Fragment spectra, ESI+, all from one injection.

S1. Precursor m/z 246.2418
#1 246.2409[100] C14H32NO2+ precursor
#2 229.1804[5]
#3 85.0611[7]
#4 83.0848[9] C6H11+ loss of C8H21NO2
#5 69.0696[15] C5H9+ loss of C9H23NO2
#6 62.0599[28] C2H8NO+ loss of C12H24O
#7 58.0651[19] C3H8N+ loss of C11H24O2
#8 55.0542[10] C4H7+ loss of C10H25NO2
-> Likely formula C14H31NO2 ([M+H]+, ion C14H32NO2+). tR 319 s.
Ranked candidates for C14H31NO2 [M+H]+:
  12-hydroxy-N,N-dimethyldodecan-1-amine oxide, C[N+](C)([O-])CCCCCCCCCCCCO (0.17)
  other (0.83)

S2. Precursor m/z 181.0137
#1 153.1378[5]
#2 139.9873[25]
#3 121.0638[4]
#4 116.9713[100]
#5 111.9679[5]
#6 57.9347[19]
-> Likely inorganic or metal-containing ion. tR 324 s.

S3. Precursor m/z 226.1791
#1 226.1787[100] C13H24NO2+ precursor
#2 180.1736[43] C12H22N+ loss of CH2O2
#3 163.1473[23] C12H19+ loss of CH5NO2
#4 161.9686[28]
#5 117.9792[44]
#6 116.9713[30]
#7 83.0850[36] C6H11+ loss of C7H13NO2
#8 81.0695[32] C6H9+ loss of C7H15NO2
#9 69.0695[24] C5H9+ loss of C8H15NO2
#10 55.0542[29] C4H7+ loss of C9H17NO2
-> Tentative composition C13H24NO2+. tR 328 s.

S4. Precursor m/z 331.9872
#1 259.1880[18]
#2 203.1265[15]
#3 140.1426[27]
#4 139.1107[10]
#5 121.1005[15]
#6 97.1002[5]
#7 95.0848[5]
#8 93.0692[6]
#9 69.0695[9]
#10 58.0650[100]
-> Small ions: 69.0695 C5H9+, 58.0650 C3H8N+. tR 334 s.

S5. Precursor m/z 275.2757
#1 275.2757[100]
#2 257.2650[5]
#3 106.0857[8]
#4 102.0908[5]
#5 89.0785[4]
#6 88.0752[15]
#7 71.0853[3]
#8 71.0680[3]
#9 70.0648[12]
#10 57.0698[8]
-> Mass differences fit H2O to 257.2650. Small ions: 71.0853 C5H11+, 70.0648 C4H8N+, 57.0698 C4H9+. Often a marker: 70.0648 (proline immonium); isomers are possible. tR 360 s.

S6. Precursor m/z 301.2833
#1 301.2833[18] C17H37N2O2+ precursor
#2 240.2308[100] C15H30NO+ loss of C2H7NO
#3 95.0850[5] C7H11+
#4 71.0852[4] C5H11+
#5 58.0651[7] C3H8N+
#6 57.0698[10] C4H9+
-> Likely lauramidopropyl dimethylamine oxide, CCCCCCCCCCCC(=O)NCCC[N+](C)(C)[O-] or a close isomer (C17H36N2O2, [M+H]+). Class: Fatty Acyls. tR 363 s.
Ranked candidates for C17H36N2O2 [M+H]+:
  lauramidopropyl dimethylamine oxide, CCCCCCCCCCCC(=O)NCCC[N+](C)(C)[O-] (0.76)
  other (0.24)

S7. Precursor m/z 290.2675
#1 290.2672[100] C16H36NO3+ precursor
#2 242.2464[41] C15H32NO+ loss of CH4O2
#3 122.0806[6] C4H12NO3+ loss of C12H24
#4 118.0857[8] C5H12NO2+ loss of C11H24O
#5 88.0752[37] C4H10NO+
#6 74.0596[11] C3H8NO+
#7 71.0852[5] C5H11+
#8 58.0650[6] C3H8N+
#9 57.0698[10] C4H9+
#10 56.0495[12] C3H6N+
-> [M+H]+ of C16H35NO3; a weak lead is N,N-bis(2-hydroxyethyl)dodecan-1-amine oxide, CCCCCCCCCCCC[N+]([O-])(CCO)CCO or something close to it. tR 363 s.
Ranked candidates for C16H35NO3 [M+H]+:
  N,N-bis(2-hydroxyethyl)dodecan-1-amine oxide, CCCCCCCCCCCC[N+]([O-])(CCO)CCO (0.56)
  other (0.44)

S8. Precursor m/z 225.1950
#1 225.1944[100] C13H25N2O+ precursor
#2 210.1242[19]
#3 166.0575[32]
#4 165.0536[17]
#5 122.0675[18]
#6 100.1115[36] C6H14N+ loss of C7H11NO
#7 94.0726[46]
#8 93.0695[32] C7H9+ loss of C6H16N2O
#9 61.0395[20]
#10 57.0699[18] C4H9+ loss of C9H16N2O
-> Composition C13H25N2O+; not identified further. Class: Organic carbonic acids and derivatives. tR 365 s.

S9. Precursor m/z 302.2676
#1 302.2674[100] C17H36NO3+ precursor
#2 256.2620[20] C16H34NO+ loss of CH2O2
#3 230.2461[12] C14H32NO+ loss of C3H4O2
#4 102.0908[6] C5H12NO+
#5 91.0608[4]
#6 88.0753[14] C4H10NO+
#7 73.0280[32] C3H5O2+
#8 71.0853[4] C5H11+
#9 70.0648[8] C4H8N+
#10 57.0699[13] C4H9+
-> Composition C17H36NO3+; not identified further. This scan alone may not settle the call. tR 368 s.

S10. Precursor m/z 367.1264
#1 367.1271[18] C20H19N2O5+ precursor
#2 190.0489[100] C10H8NO3+ loss of C10H11NO2
#3 172.0381[16] C10H6NO2+ loss of C10H13NO3
#4 144.0442[8] C9H6NO+
#5 116.0489[5] C8H6N+
-> Tentative composition C20H19N2O5+. tR 368 s.

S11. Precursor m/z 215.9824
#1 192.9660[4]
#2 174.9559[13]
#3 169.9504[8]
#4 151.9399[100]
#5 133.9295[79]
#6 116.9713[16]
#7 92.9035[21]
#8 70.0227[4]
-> Likely inorganic or metal-containing ion. tR 370 s.

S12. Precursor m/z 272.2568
#1 254.2463[71] C16H32NO+ loss of H2O
#2 231.2498[100]
#3 230.2465[81] C14H32NO+ loss of C2H2O
#4 224.2359[7] C15H30N+ loss of CH4O2
#5 67.0540[7] C5H7+
#6 62.0599[11] C2H8NO+
#7 59.0684[12]
#8 58.0650[97] C3H8N+
#9 57.0698[12] C4H9+
#10 56.0494[9] C3H6N+
-> Composition C16H34NO2+; not identified further. tR 374 s.
Ranked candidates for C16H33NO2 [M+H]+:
  N-dodecyl-N-(2-hydroxyethyl)acetamide, CCCCCCCCCCCCN(CCO)C(C)=O (0.33)
  2-(Dodecyldimethylammonio)acetate, CCCCCCCCCCCC[N+](C)(C)CC(=O)[O-] (0.07)
  other (0.60)

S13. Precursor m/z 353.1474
#1 353.1460[26] C20H21N2O4+ precursor
#2 335.1363[12] C20H19N2O3+ loss of H2O
#3 190.0488[100] C10H8NO3+ loss of C10H13NO
#4 172.0382[25] C10H6NO2+ loss of C10H15NO2
#5 164.1060[7] C10H14NO+ loss of C10H7NO3
#6 144.0433[6] C9H6NO+
-> Tentative composition C20H21N2O4+. Class: Benzene and substituted derivatives. tR 377 s.

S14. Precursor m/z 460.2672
#1 281.1371[4] C15H21O5+ loss of C11H17NO
#2 135.0798[25] C9H11O+
#3 119.0850[100] C9H11+
#4 107.0847[13] C8H11+
#5 69.0331[4] C4H5O+
-> Tentative composition C26H38NO6+. This scan alone may not settle the call. tR 380 s.

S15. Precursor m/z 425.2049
#1 369.1423[63] C20H21N2O5+ loss of C4H8
#2 351.1310[9] C20H19N2O4+ loss of C4H10O
#3 303.1111[8]
#4 272.8990[7]
#5 206.0441[100] C10H8NO4+
#6 188.0330[13] C10H6NO3+
#7 170.0228[16]
#8 164.1062[8] C10H14NO+
#9 144.0437[9] C9H6NO+
#10 120.0436[26] C7H6NO+
-> Tentative composition C24H29N2O5+. Class: Benzene and substituted derivatives. tR 380 s.

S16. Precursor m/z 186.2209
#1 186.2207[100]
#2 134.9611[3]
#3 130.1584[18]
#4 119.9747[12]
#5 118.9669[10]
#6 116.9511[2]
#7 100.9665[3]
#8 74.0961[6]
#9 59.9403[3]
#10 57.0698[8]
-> Composition C12H28N+; not identified further. tR 384 s.

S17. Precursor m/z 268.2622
#1 268.2620[100] C17H34NO+ precursor
#2 250.2503[6]
#3 212.1063[13]
#4 184.1114[19]
#5 81.0695[10] C6H9+ loss of C11H25NO
#6 69.0696[9] C5H9+ loss of C12H25NO
#7 67.0540[13] C5H7+
#8 57.0698[7] C4H9+
#9 56.0493[12] C3H6N+
#10 55.0541[11] C4H7+
-> Composition C17H34NO+; not identified further. tR 389 s.

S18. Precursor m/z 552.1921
#1 535.1661[40] C26H26F3N2O7+ loss of NH3
#2 521.1862[100]
#3 503.1758[10]
#4 489.1606[63] C25H24F3N2O5+ loss of CH5NO2
#5 449.1289[96]
#6 387.0928[13]
#7 223.0869[15]
#8 197.0400[45]
#9 131.0483[39] C9H7O+
#10 103.0537[27] C8H7+
-> Composition C26H29F3N3O7+; not identified further. Class: Indoles and derivatives. tR 395 s.

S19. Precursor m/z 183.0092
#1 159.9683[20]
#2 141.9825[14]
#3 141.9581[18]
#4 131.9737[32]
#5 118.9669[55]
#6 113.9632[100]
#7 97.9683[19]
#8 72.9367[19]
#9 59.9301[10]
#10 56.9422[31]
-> Likely inorganic or metal-containing ion. tR 399 s.

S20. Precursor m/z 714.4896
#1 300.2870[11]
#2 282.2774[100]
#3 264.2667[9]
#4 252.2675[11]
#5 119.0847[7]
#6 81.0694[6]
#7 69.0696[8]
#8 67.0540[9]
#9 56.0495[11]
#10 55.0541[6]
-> Small ions: 69.0696 C5H9+, 67.0540 C5H7+, 56.0495 C3H6N+, 55.0541 C4H7+. tR 403 s.

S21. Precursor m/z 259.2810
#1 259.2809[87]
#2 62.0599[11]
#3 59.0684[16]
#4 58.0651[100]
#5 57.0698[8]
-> Small ions: 58.0651 C3H8N+, 57.0698 C4H9+. tR 405 s.

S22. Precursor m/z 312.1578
#1 312.1573[44] C19H22NO3+ precursor
#2 227.0690[100] C14H11O3+ from *C(=O)C=CC=CC=Cc1ccc2c(c1)OCO2
#3 199.0751[24] C13H11O2+ from *C=CC=CC=Cc1ccc2c(c1)OCO2
#4 197.0586[22] C13H9O2+ loss of C6H13NO
#5 169.0639[86] C12H9O+ loss of C7H13NO2
#6 141.0692[71] C11H9+ loss of C8H13NO3
#7 131.0483[12] C9H7O+ loss of C10H15NO2
#8 112.0750[46] C6H10NO+ from *C(=O)N1CCCCC1
#9 84.0805[10] C5H10N+ tetrahydropyridinium (piperidine type)
#10 69.0697[29] C5H9+
-> [M+H]+ of C19H21NO3, probably Piperettine, O=C(C=CC=CC=Cc1ccc2c(c1)OCO2)N1CCCCC1. Class: Benzodioxoles. tR 406 s.
Ranked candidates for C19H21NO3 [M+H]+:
  Piperettine, O=C(C=CC=CC=Cc1ccc2c(c1)OCO2)N1CCCCC1 (0.70)
  other (0.30)

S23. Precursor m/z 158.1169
#1 158.1165[22] C8H16NO2+ precursor
#2 112.1115[100] C7H14N+ loss of CH2O2
#3 102.0907[12] C5H12NO+ loss of C3H4O
#4 102.0546[25] C4H8NO2+ loss of C4H8
#5 95.0852[6] C7H11+ loss of CH5NO2
#6 86.0958[46] C5H12N+ loss of C3H4O2
#7 70.0649[8] C4H8N+ loss of C4H8O2
#8 69.0696[16] C5H9+ loss of C3H7NO2
#9 57.0697[7] C4H9+ loss of C4H7NO2
#10 56.0494[43] C3H6N+ loss of C5H10O2
-> Likely formula C8H15NO2 ([M+H]+, ion C8H16NO2+). tR 407 s.
Ranked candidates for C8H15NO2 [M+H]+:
  2-(ethenylamino)-4-methylpentanoic acid, C=CNC(CC(C)C)C(=O)O (0.13)
  2-methyl-4-(2-methylpropyl)-1,3-oxazolidin-5-one, CC(C)CC1NC(C)OC1=O (0.04)
  other (0.83)

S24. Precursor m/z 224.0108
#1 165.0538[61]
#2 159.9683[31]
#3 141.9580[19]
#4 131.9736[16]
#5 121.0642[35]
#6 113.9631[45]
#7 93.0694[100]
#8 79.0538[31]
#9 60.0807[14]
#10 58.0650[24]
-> Unassigned. tR 409 s.

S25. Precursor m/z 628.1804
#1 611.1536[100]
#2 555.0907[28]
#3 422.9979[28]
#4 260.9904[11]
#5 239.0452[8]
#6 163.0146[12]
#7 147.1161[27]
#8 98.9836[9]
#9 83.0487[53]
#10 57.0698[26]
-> Formula candidates: C20H35N3NaO18+ (score 0.17, explains 100%). Mass differences fit NH3 to 611.1536. Small ions: 57.0698 C4H9+. tR 410 s.

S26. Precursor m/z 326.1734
#1 326.1729[70] C20H24NO3+ precursor
#2 165.1140[39]
#3 161.0589[17] C10H9O2+ from *CC=Cc1ccc2c(c1)OCO2
#4 150.0906[14] C9H12NO+ from *C=CC=CC(=O)N1CCCC1
#5 131.0485[64] C9H7O+ loss of C11H17NO2
#6 103.0537[27] C8H7+
#7 98.0595[100] C5H8NO+ from *C(=O)N1CCCC1
#8 72.0804[8] C4H10N+ from *N1CCCC1
#9 70.0648[11] C4H8N+ pyrrolinium (proline/pyrrolidine immonium)
#10 55.0542[12] C4H7+
-> [M+H]+ of C20H23NO3, probably O=C(C=CC=CCCC=Cc1ccc2c(c1)OCO2)N1CCCC1. Class: Benzodioxoles. tR 412 s.
Ranked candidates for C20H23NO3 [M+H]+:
  O=C(C=CC=CCCC=Cc1ccc2c(c1)OCO2)N1CCCC1 (0.71)
  other (0.29)

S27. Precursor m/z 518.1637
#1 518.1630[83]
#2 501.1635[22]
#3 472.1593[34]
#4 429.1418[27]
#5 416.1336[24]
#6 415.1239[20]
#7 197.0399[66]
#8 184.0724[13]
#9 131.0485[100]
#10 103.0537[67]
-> Formula candidates: C29H28NO6S+ (score 0.19, explains 97%). Mass differences fit CH2O2 to 472.1593. tR 413 s.

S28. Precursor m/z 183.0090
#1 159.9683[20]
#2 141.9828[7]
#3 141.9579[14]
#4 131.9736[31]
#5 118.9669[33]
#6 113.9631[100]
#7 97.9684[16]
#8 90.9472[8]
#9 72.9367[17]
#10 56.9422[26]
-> Likely inorganic or metal-containing ion. tR 420 s.

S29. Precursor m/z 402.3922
#1 402.3915[100] C24H52NO3+ precursor
#2 340.3560[31] C22H46NO+ loss of C2H6O2
#3 320.0454[5]
#4 213.1575[5]
#5 176.2177[4]
#6 102.0908[9] C5H12NO+
#7 91.0608[8]
#8 88.0752[21] C4H10NO+
#9 70.0647[17] C4H8N+
#10 57.0698[6] C4H9+
-> [M+H]+ of C24H51NO3; a weak lead is 2-[2-(2-hydroxyethoxy)ethyl-octadecylamino]ethanol, CCCCCCCCCCCCCCCCCCN(CCO)CCOCCO or something close to it. Class: Organonitrogen compounds. tR 443 s.
Ranked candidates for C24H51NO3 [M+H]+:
  2-[2-(2-hydroxyethoxy)ethyl-octadecylamino]ethanol, CCCCCCCCCCCCCCCCCCN(CCO)CCOCCO (0.62)
  other (0.38)

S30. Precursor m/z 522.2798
#1 337.2715[100] C21H37O3+ loss of C3H8NO6P
#2 184.0723[27] C5H15NO4P+
#3 104.1065[23] C5H14NO+
#4 95.0850[20] C7H11+
#5 86.0959[17] C5H12N+
#6 81.0695[29] C6H9+
#7 69.0695[21] C5H9+
#8 67.0540[27] C5H7+
#9 57.0335[10] C3H5O+
#10 55.0542[14] C4H7+
-> Tentatively the lipid LPS 18:2 (C24H44NO9P, [M+H]+). tR 448 s.

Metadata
Species: Homo sapiens
MS platform: Q Exactive
Clinical group: cystic fibrosis
Treatment: before Trikafta
Study: Metabolome Dynamics after Trikafta Administration in Cystic Fibrosis
Repository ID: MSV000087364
